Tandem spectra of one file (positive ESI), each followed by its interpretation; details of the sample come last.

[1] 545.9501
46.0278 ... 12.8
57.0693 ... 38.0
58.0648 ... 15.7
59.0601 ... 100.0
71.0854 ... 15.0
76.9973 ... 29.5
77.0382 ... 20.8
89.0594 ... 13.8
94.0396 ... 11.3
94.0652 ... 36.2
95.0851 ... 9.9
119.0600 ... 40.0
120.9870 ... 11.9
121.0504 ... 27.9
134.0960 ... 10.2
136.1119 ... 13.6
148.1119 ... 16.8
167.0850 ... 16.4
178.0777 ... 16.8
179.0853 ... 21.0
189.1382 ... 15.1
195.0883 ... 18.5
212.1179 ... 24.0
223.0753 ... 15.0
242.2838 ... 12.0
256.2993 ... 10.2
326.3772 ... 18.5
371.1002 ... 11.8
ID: Low-mass fragments fit 148.1119 C10H14N+, 136.1119 C9H14N+, 119.0600 C7H7N2+, 95.0851 C7H11+, 94.0652 C6H8N+, 94.0396 C4H4N3+, 89.0594 C4H9O2+, 77.0382 C6H5+, 71.0854 C5H11+, 59.0601 C2H7N2+, 58.0648 C3H8N+. It comes off at 20.6 min.

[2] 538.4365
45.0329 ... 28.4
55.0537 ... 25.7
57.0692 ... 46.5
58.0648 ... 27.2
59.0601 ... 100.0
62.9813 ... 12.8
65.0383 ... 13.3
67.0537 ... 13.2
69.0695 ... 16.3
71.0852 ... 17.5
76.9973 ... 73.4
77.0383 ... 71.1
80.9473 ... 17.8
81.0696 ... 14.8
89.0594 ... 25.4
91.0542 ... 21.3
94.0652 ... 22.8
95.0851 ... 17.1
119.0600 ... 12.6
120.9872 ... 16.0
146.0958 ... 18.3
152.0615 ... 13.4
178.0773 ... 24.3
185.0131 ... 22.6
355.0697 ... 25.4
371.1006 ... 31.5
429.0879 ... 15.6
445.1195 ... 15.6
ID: Low-mass fragments fit 119.0600 C7H7N2+, 95.0851 C7H11+, 94.0652 C6H8N+, 91.0542 C7H7+, 89.0594 C4H9O2+, 81.0696 C6H9+, 77.0383 C6H5+, 71.0852 C5H11+, 69.0695 C5H9+, 65.0383 C5H5+, 59.0601 C2H7N2+, 58.0648 C3H8N+. Commonly read as 91.0542 (benzyl or tropylium), 89.0594 (polyethylene glycol unit), though other structures fit. It comes off at 20.6 min.

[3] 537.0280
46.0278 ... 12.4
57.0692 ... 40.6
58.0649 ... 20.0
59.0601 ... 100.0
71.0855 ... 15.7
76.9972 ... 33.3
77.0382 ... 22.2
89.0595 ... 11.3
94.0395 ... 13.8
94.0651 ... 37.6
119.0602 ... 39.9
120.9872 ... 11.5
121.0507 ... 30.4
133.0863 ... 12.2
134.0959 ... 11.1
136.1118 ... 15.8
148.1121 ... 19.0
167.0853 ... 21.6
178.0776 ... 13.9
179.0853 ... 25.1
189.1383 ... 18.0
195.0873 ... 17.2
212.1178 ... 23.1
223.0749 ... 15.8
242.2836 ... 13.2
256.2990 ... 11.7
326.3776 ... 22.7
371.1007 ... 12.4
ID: Low-mass fragments fit 148.1121 C10H14N+, 136.1118 C9H14N+, 133.0863 C6H13O3+, 119.0602 C7H7N2+, 94.0651 C6H8N+, 89.0595 C4H9O2+, 77.0382 C6H5+, 71.0855 C5H11+, 59.0601 C2H7N2+, 58.0649 C3H8N+. It comes off at 20.6 min.

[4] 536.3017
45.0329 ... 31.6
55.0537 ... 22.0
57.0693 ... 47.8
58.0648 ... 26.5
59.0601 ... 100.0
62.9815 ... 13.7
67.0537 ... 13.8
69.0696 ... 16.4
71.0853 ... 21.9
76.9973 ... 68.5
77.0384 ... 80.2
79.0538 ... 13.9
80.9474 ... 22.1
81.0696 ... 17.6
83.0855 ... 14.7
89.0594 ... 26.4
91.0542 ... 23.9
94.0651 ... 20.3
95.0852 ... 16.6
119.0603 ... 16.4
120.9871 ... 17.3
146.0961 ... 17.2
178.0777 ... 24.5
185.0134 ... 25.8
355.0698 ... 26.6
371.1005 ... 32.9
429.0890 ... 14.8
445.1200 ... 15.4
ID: Low-mass fragments fit 119.0603 C7H7N2+, 95.0852 C7H11+, 94.0651 C6H8N+, 91.0542 C7H7+, 89.0594 C4H9O2+, 83.0855 C6H11+, 81.0696 C6H9+, 79.0538 C6H7+, 77.0384 C6H5+, 71.0853 C5H11+, 69.0696 C5H9+, 59.0601 C2H7N2+, 58.0648 C3H8N+. Commonly read as 91.0542 (benzyl or tropylium), 89.0594 (polyethylene glycol unit), though other structures fit. It comes off at 20.6 min.

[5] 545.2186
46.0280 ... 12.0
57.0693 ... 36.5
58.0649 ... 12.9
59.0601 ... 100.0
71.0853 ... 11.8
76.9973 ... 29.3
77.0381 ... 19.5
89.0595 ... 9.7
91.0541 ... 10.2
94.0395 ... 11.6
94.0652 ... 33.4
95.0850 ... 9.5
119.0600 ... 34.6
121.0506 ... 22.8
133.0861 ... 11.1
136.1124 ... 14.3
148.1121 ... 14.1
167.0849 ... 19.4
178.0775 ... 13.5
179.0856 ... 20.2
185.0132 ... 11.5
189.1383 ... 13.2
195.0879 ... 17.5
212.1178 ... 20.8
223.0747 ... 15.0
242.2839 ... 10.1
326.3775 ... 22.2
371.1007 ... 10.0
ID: Low-mass fragments fit 148.1121 C10H14N+, 136.1124 C9H14N+, 133.0861 C6H13O3+, 94.0652 C6H8N+, 91.0541 C7H7+, 89.0595 C4H9O2+, 71.0853 C5H11+, 59.0601 C2H7N2+, 58.0649 C3H8N+. It comes off at 20.6 min.

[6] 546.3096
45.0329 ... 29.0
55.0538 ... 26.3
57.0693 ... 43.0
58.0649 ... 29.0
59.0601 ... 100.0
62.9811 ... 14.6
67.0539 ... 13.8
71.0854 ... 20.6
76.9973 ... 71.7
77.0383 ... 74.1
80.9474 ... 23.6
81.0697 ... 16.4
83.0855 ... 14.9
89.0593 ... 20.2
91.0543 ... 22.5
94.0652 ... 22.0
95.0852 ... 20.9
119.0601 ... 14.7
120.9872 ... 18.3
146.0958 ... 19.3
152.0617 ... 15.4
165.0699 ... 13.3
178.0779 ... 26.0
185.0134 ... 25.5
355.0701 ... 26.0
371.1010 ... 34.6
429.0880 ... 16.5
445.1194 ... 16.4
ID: Low-mass fragments fit 119.0601 C7H7N2+, 95.0852 C7H11+, 94.0652 C6H8N+, 91.0543 C7H7+, 83.0855 C6H11+, 81.0697 C6H9+, 77.0383 C6H5+, 71.0854 C5H11+, 67.0539 C5H7+, 59.0601 C2H7N2+, 58.0649 C3H8N+. Commonly read as 91.0543 (benzyl or tropylium), though other structures fit. It comes off at 20.6 min.

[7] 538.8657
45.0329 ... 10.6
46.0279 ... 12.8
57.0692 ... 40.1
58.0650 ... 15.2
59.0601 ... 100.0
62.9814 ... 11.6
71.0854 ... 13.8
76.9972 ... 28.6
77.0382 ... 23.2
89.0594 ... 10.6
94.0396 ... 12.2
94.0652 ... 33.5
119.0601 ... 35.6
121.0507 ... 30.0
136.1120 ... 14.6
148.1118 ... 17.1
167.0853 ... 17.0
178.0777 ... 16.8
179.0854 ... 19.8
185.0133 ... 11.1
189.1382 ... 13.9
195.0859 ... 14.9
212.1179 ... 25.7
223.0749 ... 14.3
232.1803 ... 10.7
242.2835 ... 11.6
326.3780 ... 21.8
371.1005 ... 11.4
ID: Low-mass fragments fit 148.1118 C10H14N+, 136.1120 C9H14N+, 119.0601 C7H7N2+, 94.0652 C6H8N+, 94.0396 C4H4N3+, 89.0594 C4H9O2+, 77.0382 C6H5+, 71.0854 C5H11+, 59.0601 C2H7N2+, 58.0650 C3H8N+. It comes off at 20.7 min.

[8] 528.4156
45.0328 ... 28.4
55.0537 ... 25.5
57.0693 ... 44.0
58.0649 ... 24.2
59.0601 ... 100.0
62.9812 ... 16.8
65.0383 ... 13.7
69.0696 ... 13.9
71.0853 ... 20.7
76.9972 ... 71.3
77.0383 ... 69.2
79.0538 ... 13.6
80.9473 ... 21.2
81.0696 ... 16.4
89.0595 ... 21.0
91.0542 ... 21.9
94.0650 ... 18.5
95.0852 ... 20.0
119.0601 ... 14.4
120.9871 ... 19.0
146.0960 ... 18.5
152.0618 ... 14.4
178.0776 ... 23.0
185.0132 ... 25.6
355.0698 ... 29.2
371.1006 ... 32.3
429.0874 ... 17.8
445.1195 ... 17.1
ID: Low-mass fragments fit 119.0601 C7H7N2+, 95.0852 C7H11+, 94.0650 C6H8N+, 91.0542 C7H7+, 89.0595 C4H9O2+, 81.0696 C6H9+, 77.0383 C6H5+, 71.0853 C5H11+, 69.0696 C5H9+, 65.0383 C5H5+, 59.0601 C2H7N2+, 58.0649 C3H8N+. Commonly read as 91.0542 (benzyl or tropylium), 89.0595 (polyethylene glycol unit), though other structures fit. It comes off at 20.7 min.

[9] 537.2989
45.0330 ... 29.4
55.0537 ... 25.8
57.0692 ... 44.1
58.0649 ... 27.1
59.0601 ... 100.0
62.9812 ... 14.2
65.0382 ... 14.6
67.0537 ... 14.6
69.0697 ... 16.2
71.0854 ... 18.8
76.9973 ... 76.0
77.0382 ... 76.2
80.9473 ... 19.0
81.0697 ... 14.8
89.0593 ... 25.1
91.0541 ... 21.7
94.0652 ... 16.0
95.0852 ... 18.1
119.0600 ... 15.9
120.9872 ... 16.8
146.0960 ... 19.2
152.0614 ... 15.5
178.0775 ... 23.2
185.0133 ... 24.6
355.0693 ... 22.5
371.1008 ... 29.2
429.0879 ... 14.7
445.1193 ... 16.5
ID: Low-mass fragments fit 119.0600 C7H7N2+, 95.0852 C7H11+, 94.0652 C6H8N+, 91.0541 C7H7+, 89.0593 C4H9O2+, 81.0697 C6H9+, 77.0382 C6H5+, 71.0854 C5H11+, 69.0697 C5H9+, 65.0382 C5H5+, 59.0601 C2H7N2+, 58.0649 C3H8N+. Commonly read as 91.0541 (benzyl or tropylium), 89.0593 (polyethylene glycol unit), though other structures fit. It comes off at 20.7 min.

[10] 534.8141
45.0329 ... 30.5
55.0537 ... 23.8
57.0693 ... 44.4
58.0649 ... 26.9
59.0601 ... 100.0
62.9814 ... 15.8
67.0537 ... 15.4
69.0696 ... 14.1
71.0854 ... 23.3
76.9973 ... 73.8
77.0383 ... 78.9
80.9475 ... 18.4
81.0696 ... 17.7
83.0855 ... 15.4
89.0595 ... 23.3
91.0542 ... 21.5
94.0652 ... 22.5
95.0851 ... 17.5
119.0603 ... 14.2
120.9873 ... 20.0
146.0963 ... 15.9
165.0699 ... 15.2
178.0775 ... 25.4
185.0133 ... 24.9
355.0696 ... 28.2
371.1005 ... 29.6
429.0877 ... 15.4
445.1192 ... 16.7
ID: Low-mass fragments fit 119.0603 C7H7N2+, 95.0851 C7H11+, 94.0652 C6H8N+, 91.0542 C7H7+, 89.0595 C4H9O2+, 83.0855 C6H11+, 81.0696 C6H9+, 77.0383 C6H5+, 71.0854 C5H11+, 69.0696 C5H9+, 59.0601 C2H7N2+, 58.0649 C3H8N+. Commonly read as 91.0542 (benzyl or tropylium), 89.0595 (polyethylene glycol unit), though other structures fit. It comes off at 20.7 min.

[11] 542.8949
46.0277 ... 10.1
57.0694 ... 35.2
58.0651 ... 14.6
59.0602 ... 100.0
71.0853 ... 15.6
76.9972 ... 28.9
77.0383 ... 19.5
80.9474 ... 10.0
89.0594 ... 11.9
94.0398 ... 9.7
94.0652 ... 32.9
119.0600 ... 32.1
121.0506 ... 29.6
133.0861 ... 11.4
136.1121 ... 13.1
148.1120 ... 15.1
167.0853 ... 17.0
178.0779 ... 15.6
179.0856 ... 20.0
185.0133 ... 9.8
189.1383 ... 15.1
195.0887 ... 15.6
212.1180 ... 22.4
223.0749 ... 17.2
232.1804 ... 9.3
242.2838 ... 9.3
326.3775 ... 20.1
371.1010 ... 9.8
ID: Low-mass fragments fit 148.1120 C10H14N+, 136.1121 C9H14N+, 133.0861 C6H13O3+, 119.0600 C7H7N2+, 94.0652 C6H8N+, 94.0398 C4H4N3+, 89.0594 C4H9O2+, 77.0383 C6H5+, 71.0853 C5H11+, 59.0602 C2H7N2+, 58.0651 C3H8N+. It comes off at 20.7 min.

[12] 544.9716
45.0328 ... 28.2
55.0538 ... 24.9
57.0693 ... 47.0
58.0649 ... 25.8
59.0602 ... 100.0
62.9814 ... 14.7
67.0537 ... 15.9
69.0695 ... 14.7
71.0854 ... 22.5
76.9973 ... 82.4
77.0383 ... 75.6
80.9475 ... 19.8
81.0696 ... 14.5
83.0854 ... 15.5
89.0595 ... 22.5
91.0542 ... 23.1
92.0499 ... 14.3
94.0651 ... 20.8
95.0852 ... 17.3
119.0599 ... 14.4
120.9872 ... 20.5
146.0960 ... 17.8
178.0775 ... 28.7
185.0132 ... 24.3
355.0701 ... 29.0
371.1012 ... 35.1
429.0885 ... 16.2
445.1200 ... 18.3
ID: Low-mass fragments fit 95.0852 C7H11+, 94.0651 C6H8N+, 92.0499 C6H6N+, 91.0542 C7H7+, 89.0595 C4H9O2+, 83.0854 C6H11+, 81.0696 C6H9+, 77.0383 C6H5+, 71.0854 C5H11+, 69.0695 C5H9+, 59.0602 C2H7N2+, 58.0649 C3H8N+. Commonly read as 91.0542 (benzyl or tropylium), 89.0595 (polyethylene glycol unit), though other structures fit. It comes off at 20.7 min.

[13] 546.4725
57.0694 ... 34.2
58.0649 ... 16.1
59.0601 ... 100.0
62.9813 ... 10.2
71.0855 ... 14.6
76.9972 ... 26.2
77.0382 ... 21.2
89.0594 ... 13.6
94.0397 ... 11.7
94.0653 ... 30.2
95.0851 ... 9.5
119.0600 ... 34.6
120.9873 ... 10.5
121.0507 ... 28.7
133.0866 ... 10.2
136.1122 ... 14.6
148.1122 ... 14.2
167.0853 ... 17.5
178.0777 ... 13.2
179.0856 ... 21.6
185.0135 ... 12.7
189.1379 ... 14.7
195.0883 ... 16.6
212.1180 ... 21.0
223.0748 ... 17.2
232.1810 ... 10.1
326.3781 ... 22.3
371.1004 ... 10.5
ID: Low-mass fragments fit 148.1122 C10H14N+, 136.1122 C9H14N+, 119.0600 C7H7N2+, 94.0653 C6H8N+, 94.0397 C4H4N3+, 89.0594 C4H9O2+, 77.0382 C6H5+, 71.0855 C5H11+, 59.0601 C2H7N2+, 58.0649 C3H8N+. It comes off at 20.7 min.

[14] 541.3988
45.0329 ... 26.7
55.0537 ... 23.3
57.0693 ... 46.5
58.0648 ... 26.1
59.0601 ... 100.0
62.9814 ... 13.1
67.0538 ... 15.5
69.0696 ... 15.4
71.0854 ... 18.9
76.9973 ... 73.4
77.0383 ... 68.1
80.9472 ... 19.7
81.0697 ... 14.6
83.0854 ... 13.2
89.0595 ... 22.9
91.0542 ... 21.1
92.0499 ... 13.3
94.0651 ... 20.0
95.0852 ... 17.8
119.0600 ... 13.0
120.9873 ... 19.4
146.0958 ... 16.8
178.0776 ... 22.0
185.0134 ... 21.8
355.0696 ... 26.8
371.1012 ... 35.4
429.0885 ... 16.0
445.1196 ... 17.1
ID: Low-mass fragments fit 119.0600 C7H7N2+, 95.0852 C7H11+, 94.0651 C6H8N+, 92.0499 C6H6N+, 91.0542 C7H7+, 89.0595 C4H9O2+, 83.0854 C6H11+, 81.0697 C6H9+, 77.0383 C6H5+, 71.0854 C5H11+, 69.0696 C5H9+, 67.0538 C5H7+, 59.0601 C2H7N2+, 58.0648 C3H8N+. Commonly read as 91.0542 (benzyl or tropylium), 89.0595 (polyethylene glycol unit), though other structures fit. It comes off at 20.7 min.

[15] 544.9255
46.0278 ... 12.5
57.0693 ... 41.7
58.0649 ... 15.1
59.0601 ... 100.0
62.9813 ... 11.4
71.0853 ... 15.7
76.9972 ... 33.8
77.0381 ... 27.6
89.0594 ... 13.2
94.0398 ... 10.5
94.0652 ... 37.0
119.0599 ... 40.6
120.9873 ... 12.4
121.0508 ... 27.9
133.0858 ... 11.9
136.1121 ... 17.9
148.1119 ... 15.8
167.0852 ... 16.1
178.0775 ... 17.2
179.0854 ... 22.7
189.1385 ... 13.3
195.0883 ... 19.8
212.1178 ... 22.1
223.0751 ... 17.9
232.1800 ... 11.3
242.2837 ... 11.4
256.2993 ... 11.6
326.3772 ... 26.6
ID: Low-mass fragments fit 148.1119 C10H14N+, 136.1121 C9H14N+, 133.0858 C6H13O3+, 94.0652 C6H8N+, 94.0398 C4H4N3+, 89.0594 C4H9O2+, 71.0853 C5H11+, 59.0601 C2H7N2+, 58.0649 C3H8N+. It comes off at 20.7 min.

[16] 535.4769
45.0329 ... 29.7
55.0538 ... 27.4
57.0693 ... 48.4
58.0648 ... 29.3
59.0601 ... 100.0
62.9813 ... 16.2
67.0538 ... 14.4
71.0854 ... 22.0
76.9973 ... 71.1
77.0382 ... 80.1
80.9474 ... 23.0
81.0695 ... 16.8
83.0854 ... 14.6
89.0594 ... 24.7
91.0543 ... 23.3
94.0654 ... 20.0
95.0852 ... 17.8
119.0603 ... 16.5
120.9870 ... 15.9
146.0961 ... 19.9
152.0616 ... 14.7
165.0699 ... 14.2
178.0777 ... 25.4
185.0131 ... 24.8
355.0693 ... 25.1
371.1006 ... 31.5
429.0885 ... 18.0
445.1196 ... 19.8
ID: Low-mass fragments fit 119.0603 C7H7N2+, 95.0852 C7H11+, 94.0654 C6H8N+, 91.0543 C7H7+, 89.0594 C4H9O2+, 83.0854 C6H11+, 81.0695 C6H9+, 77.0382 C6H5+, 71.0854 C5H11+, 59.0601 C2H7N2+, 58.0648 C3H8N+. Commonly read as 91.0543 (benzyl or tropylium), 89.0594 (polyethylene glycol unit), though other structures fit. It comes off at 20.7 min.

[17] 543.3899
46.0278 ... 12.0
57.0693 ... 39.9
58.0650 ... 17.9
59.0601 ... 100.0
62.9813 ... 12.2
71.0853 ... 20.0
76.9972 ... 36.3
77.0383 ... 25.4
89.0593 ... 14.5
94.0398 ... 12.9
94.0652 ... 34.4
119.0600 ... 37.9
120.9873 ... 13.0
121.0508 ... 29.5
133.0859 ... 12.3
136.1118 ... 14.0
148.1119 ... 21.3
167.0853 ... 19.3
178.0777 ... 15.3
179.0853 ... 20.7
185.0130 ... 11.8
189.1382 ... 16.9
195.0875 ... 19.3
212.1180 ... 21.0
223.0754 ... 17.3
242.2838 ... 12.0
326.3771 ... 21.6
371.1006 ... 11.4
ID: Low-mass fragments fit 148.1119 C10H14N+, 136.1118 C9H14N+, 133.0859 C6H13O3+, 119.0600 C7H7N2+, 94.0652 C6H8N+, 94.0398 C4H4N3+, 77.0383 C6H5+, 71.0853 C5H11+, 59.0601 C2H7N2+, 58.0650 C3H8N+. It comes off at 20.7 min.

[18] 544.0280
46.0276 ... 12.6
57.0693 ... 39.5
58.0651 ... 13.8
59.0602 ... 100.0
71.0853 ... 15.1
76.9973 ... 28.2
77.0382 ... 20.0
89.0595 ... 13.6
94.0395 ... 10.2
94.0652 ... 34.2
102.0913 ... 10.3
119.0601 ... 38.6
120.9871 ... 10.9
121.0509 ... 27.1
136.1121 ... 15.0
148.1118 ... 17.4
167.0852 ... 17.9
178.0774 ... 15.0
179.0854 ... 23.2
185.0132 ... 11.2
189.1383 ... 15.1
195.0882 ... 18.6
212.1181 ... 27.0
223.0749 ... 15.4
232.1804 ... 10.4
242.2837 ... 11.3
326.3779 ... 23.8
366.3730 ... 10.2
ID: Low-mass fragments fit 148.1118 C10H14N+, 136.1121 C9H14N+, 119.0601 C7H7N2+, 102.0913 C5H12NO+, 94.0652 C6H8N+, 89.0595 C4H9O2+, 77.0382 C6H5+, 71.0853 C5H11+, 59.0602 C2H7N2+, 58.0651 C3H8N+. It comes off at 20.7 min.

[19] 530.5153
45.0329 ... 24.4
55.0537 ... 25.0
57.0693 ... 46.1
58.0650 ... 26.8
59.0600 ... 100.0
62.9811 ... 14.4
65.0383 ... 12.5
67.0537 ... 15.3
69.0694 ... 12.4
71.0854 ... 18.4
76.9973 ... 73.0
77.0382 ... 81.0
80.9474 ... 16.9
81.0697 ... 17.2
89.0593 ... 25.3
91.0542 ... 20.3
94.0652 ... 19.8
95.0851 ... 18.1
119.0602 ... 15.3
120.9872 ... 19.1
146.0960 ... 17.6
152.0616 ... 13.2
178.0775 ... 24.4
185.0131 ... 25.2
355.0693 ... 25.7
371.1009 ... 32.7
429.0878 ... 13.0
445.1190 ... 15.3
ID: Low-mass fragments fit 119.0602 C7H7N2+, 94.0652 C6H8N+, 91.0542 C7H7+, 81.0697 C6H9+, 77.0382 C6H5+, 71.0854 C5H11+, 65.0383 C5H5+, 59.0600 C2H7N2+, 58.0650 C3H8N+. Commonly read as 91.0542 (benzyl or tropylium), though other structures fit. It comes off at 20.7 min.

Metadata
Study organism: Water
Study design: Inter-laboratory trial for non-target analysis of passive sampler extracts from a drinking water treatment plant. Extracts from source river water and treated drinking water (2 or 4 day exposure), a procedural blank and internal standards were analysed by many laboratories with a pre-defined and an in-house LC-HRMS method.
Sample: method: pre-defined method, reversed-phase LC-HRMS; material: drinking water passive sampler extract
